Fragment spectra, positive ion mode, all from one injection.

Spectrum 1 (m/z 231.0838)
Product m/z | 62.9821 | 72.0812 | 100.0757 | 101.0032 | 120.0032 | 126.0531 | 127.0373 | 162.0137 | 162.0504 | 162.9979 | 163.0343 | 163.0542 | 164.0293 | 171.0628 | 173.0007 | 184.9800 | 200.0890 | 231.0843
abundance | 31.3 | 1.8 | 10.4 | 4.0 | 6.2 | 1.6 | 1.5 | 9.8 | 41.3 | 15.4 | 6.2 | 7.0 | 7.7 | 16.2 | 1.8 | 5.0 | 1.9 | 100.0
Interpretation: Tentative composition C8H16NaO6+. Another ion of the same compound would help confirm this. Observed at 0.3 min.

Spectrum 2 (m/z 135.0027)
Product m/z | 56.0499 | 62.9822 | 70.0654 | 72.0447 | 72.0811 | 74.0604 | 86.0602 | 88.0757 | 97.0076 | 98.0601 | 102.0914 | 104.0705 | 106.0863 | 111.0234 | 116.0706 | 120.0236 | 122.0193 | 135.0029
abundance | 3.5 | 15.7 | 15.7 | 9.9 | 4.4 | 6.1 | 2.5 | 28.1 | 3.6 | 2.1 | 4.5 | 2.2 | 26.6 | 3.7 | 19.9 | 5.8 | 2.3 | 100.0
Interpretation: No annotation. Observed at 0.3 min.

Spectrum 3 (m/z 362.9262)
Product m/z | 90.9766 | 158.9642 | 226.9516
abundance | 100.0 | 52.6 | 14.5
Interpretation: Reads as salt cluster ion (C5H5O10Na6+). Observed at 0.3 min.

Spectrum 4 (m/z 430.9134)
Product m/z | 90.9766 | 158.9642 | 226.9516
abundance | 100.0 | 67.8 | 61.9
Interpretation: Reads as salt cluster ion (C6H6O12Na7+). Observed at 0.3 min.

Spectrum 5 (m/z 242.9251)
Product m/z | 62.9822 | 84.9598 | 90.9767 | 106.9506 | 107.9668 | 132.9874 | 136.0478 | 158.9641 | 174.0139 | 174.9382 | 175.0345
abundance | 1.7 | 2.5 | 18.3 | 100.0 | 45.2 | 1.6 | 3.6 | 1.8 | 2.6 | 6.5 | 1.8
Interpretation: Reads as inorganic or metal-containing ion. Observed at 0.3 min.

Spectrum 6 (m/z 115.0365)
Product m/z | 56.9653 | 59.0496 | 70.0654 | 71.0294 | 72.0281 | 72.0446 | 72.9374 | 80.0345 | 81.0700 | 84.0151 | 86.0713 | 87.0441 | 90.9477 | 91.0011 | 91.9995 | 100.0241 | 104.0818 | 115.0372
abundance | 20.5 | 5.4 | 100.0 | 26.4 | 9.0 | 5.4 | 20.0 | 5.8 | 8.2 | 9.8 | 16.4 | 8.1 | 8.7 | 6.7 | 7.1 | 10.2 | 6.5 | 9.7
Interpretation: Low-mass fragments fit 59.0496 C3H7O+. Observed at 0.3 min.

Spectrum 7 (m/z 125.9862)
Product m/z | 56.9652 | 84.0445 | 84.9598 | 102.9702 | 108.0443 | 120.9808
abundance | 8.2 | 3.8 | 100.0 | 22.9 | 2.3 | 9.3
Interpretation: Reads as calcium adduct ion (CaC3H4NO2+). Observed at 0.3 min.

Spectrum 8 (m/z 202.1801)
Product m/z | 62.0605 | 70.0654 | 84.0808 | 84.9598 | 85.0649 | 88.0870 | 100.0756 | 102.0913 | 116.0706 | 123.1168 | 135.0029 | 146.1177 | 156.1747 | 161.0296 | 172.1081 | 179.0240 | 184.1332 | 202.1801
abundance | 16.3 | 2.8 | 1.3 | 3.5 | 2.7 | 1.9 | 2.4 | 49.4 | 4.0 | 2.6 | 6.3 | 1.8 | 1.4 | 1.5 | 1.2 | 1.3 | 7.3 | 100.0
assignment | C2H8NO+ | C4H8N+ | - | - | C5H9O+ | - | C5H10NO+ | C5H12NO+ | C5H10NO2+ (C6H14 lost) | C9H15+ (C2H9NO2 lost) | - | - | - | - | - | - | - | C11H24NO2+ precursor
Interpretation: The ion is C11H24NO2+. This scan alone may not settle the call. Observed at 0.3 min.
Chance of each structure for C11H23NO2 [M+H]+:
  4-Hydroxy-1-(2-hydroxyethyl)-2,2,6,6-tetramethylpiperidine, CC1(C)CC(O)CC(C)(C)N1CCO, p=0.17
  other, p=0.83

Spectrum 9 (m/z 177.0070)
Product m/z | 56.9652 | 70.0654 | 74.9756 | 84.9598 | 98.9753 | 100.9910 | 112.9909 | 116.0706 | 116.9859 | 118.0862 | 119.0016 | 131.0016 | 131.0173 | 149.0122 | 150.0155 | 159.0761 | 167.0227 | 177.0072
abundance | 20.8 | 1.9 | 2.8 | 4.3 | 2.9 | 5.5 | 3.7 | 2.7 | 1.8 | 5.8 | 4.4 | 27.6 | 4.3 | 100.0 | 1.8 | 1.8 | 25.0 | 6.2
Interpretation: Reads as calcium adduct ion (CaC4H9O5+). Observed at 0.3 min.

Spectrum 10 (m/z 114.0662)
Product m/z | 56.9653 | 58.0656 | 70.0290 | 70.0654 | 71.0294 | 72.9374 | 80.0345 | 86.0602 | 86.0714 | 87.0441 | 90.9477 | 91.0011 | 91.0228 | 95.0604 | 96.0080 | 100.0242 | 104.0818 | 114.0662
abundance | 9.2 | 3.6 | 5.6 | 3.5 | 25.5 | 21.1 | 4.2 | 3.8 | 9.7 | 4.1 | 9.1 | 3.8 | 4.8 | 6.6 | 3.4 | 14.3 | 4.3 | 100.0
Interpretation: Tentative composition C4H8N3O+. Observed at 0.3 min.

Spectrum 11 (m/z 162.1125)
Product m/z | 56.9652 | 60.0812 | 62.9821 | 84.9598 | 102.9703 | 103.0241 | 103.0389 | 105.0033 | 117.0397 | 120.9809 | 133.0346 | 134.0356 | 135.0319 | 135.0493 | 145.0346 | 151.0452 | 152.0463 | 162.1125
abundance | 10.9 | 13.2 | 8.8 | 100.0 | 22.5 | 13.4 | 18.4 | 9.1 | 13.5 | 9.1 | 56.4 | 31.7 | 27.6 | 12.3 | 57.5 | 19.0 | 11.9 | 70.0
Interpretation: The ion is C7H16NO3+. Much of the strong signal is not assigned to this ion. Observed at 0.3 min.

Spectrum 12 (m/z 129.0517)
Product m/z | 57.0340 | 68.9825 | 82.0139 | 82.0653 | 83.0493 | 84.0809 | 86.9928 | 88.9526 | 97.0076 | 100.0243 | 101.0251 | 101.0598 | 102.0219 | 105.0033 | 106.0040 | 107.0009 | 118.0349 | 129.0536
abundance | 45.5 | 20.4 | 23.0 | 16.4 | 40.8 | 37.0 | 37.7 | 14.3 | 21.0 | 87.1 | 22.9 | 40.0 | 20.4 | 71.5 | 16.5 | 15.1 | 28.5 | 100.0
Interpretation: Unassigned. Observed at 0.3 min.

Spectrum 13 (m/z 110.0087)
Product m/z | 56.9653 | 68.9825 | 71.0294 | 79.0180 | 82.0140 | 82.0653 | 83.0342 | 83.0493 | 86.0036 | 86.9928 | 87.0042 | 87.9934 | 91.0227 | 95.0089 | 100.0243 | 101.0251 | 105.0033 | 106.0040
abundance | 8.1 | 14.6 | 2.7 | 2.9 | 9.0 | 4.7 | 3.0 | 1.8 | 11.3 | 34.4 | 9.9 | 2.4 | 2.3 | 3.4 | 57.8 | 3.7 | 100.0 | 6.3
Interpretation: Reads as magnesium adduct ion (MgC3H4NO2+). Observed at 0.3 min.

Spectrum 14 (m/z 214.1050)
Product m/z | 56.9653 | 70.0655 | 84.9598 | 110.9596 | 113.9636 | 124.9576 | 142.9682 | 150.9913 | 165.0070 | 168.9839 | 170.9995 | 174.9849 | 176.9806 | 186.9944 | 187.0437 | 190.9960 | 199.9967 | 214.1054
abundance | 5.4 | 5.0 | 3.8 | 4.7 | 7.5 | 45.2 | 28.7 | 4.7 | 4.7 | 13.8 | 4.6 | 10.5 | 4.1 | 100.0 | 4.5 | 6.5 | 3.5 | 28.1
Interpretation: The ion is C8H17NNaO4+. Another ion of the same compound would help confirm this. Much of the strong signal is not assigned to this ion. Observed at 0.3 min.

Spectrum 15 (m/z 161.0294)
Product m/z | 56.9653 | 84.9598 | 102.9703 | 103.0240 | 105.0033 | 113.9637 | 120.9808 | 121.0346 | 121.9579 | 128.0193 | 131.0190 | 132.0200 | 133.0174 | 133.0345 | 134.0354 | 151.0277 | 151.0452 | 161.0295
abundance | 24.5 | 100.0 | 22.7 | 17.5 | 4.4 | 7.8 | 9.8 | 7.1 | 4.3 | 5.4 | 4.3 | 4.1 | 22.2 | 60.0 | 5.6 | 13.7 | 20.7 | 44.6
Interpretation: Reads as inorganic or metal-containing ion. This scan alone may not settle the call. Observed at 0.3 min.

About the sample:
Sample origin: Homo sapiens
Acquired on: Q Exactive
Study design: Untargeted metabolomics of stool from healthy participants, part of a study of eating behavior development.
Material: stool
Clinical group: healthy
Method: C18 RP-UHPLC, Q Exactive, positive mode
Extract: ethanol-water (9:1)
Dataset: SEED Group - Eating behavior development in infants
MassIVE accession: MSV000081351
